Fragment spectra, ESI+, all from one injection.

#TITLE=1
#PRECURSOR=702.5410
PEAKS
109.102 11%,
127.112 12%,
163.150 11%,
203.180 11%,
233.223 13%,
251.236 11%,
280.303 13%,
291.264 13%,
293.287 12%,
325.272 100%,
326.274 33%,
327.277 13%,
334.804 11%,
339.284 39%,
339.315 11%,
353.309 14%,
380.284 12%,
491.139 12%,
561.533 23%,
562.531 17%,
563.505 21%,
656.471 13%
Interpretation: Probably PA O-36:3, C39H73O7P, as [M+NH4]+. Observed at 8.1 min.
Fragment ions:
- 127.112 C8H15O+
- 203.180 C15H23+
- 251.236 C17H31O+
- 325.272 C20H37O3+
- 561.533 C34H74O3P+ (loss of C5H3NO4)
- 562.531 C33H73NO3P+ (loss of C6H4O4)
- 563.505 C36H67O4+ (loss of C3H10NO3P)

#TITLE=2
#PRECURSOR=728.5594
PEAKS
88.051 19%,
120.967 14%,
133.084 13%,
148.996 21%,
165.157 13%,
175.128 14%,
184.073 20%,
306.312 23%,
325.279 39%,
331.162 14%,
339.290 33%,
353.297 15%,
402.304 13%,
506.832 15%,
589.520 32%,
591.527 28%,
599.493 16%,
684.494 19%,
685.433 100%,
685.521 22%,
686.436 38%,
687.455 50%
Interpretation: Best ion formula, uncertain: C41H79NO7P+. Observed at 9.9 min.

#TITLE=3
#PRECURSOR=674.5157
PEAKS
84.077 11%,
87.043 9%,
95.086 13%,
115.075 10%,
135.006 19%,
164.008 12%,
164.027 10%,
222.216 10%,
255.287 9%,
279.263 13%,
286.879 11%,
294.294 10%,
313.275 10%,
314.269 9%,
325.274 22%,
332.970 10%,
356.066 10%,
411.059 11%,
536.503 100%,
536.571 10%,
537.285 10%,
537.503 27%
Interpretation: Low-mass fragments fit 95.086 C7H11+, 87.043 C4H7O2+. Observed at 8.0 min.

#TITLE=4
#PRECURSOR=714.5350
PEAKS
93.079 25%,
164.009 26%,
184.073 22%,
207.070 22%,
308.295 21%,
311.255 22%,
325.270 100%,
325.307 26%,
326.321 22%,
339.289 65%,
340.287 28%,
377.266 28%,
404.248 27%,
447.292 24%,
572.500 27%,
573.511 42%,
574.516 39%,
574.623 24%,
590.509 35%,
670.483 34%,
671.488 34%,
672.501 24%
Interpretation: Neutral losses: C2H8NO4P to 573.511. Observed at 8.9 min.

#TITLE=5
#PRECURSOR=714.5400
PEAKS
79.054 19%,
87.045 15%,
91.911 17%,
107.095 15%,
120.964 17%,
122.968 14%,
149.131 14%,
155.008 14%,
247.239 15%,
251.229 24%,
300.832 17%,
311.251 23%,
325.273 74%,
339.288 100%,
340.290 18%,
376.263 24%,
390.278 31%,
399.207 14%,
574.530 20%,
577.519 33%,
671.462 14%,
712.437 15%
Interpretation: Probably PE 35:1, C40H78NO8P, as [M+H-H2O]+. Observed at 10.0 min.
Fragment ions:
- 79.054 C6H7+
- 87.045 C4H7O2+
- 247.239 C18H31+
- 325.273 C20H37O3+
- 339.288 C21H39O3+
- 376.263 C26H34NO+
- 574.530 C34H73NO3P+ (loss of C6H4O4)
- 577.519 C37H69O4+ (loss of C3H8NO3P)

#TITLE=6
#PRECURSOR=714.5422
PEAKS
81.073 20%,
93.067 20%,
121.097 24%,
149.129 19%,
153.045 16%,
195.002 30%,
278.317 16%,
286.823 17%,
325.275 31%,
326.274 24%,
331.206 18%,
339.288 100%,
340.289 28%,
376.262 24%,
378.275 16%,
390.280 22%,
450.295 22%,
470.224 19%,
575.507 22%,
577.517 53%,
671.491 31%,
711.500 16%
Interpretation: Candidate ion formulas, none certain: C38H78NNaO7P+ (score 0.15, explains 83%). Observed at 9.5 min.

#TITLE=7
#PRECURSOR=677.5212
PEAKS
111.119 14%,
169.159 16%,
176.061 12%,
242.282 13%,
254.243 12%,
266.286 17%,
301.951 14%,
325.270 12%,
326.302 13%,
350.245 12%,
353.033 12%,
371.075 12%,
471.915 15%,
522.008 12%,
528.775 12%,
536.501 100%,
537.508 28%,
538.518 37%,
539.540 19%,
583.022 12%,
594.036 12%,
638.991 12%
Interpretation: Best ion formula, uncertain: C36H74N2O7P+. Observed at 7.7 min.
Fragment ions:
- 169.159 C11H21O+
- 242.282 C16H36N+
- 325.270 C20H37O3+
- 326.302 C20H40NO2+
- 536.501 C34H66NO3+ (loss of C2H8NO4P)
- 538.518 C34H68NO3+ (loss of C2H6NO4P)

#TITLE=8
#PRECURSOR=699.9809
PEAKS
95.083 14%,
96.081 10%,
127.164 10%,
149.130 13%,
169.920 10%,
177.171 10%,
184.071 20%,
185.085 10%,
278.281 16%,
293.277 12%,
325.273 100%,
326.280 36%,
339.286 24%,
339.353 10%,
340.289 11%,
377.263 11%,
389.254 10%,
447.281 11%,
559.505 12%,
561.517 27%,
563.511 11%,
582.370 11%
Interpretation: Low-mass fragments fit 96.081 C6H10N+. Observed at 9.1 min.

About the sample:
Instrument: maXis
Study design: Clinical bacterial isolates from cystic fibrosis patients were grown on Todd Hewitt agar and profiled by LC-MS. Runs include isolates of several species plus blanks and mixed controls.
Sample: run type: blank
Study: CF Strains Todd Hewitt Agar
